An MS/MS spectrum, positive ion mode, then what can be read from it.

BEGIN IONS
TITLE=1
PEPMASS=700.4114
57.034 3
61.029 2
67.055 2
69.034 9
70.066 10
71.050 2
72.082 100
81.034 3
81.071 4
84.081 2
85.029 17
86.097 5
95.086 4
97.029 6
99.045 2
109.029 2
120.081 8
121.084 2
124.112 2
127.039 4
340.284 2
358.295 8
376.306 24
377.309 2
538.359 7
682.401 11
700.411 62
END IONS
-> Losses from the precursor: H2O to 682.401, C12H20O10 to 376.306. Small ions: 120.081 C8H10N+, 97.029 C5H5O2+, 86.097 C5H12N+, 85.029 C4H5O2+. No confident formula. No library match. Collision energy 27.5.
